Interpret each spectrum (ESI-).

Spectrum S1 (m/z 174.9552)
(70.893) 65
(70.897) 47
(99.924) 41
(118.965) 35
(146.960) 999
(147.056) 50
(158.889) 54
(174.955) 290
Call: Reads as inorganic or metal-containing ion. This scan alone may not settle the call. Estimated probability 0.78. RT 13.8 min. Energy setting: 21.5.

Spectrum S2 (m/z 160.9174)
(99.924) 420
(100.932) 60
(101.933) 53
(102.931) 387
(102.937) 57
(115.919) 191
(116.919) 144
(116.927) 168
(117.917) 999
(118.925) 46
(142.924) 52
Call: Reads as inorganic or metal-containing ion. Estimated probability 0.80. The spectrum may be mixed. RT 13.8 min. Energy setting: 21.5.

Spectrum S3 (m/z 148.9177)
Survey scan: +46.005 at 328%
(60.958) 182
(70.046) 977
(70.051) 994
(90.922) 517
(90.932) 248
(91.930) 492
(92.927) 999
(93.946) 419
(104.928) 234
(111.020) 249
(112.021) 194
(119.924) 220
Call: Reads as inorganic or metal-containing ion. Estimated probability 0.80. RT 13.8 min. Energy setting: 21.5.

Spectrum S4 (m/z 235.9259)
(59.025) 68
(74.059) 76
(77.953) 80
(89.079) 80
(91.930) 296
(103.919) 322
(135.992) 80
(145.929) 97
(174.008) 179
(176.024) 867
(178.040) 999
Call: Reads as inorganic or metal-containing ion. This scan alone may not settle the call. Estimated probability 0.78. The spectrum may be mixed. RT 13.8 min. Energy setting: 21.5.

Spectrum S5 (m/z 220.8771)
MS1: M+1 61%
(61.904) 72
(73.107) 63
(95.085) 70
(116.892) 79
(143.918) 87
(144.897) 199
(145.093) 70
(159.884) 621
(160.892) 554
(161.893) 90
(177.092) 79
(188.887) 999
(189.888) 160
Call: Reads as inorganic or metal-containing ion. Estimated probability 0.80. RT 13.8 min. Energy setting: 21.5.

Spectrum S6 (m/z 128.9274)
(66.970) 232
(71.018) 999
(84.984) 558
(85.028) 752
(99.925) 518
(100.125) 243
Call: Reads as inorganic or metal-containing ion. This scan alone may not settle the call. Estimated probability 0.78. The spectrum may be mixed. RT 13.8 min. Energy setting: 21.5.

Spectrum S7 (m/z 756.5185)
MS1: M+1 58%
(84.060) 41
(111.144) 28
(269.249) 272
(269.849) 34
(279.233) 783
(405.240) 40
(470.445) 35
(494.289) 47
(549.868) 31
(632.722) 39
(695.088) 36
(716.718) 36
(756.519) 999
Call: Ion C41H75NO9P-, likely [M-H]- of C41H76NO9P; structure open. Estimated probability 0.71. RT 13.8 min. Energy setting: 21.5.
Fragment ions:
269.249: C17H33O2-
279.233: C18H31O2-
405.240: C20H38O6P-
494.289: C23H45NO8P-
756.519: precursor

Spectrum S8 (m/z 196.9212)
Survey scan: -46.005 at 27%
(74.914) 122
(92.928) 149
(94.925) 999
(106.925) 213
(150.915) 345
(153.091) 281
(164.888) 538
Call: Reads as inorganic or metal-containing ion. Estimated probability 0.80. RT 13.9 min. Energy setting: 21.5.

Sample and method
Species: Solanum lycopersicum
Mass spectrometer: Thermo Q Exactive Plus Orbitrap
Run details: strain: Moneymaker; treatment: hypoxia (48 h waterlogging); extract: isopropanol/chloroform/methanol lipid extraction; material: roots; method: C30 reversed phase, negative mode
Data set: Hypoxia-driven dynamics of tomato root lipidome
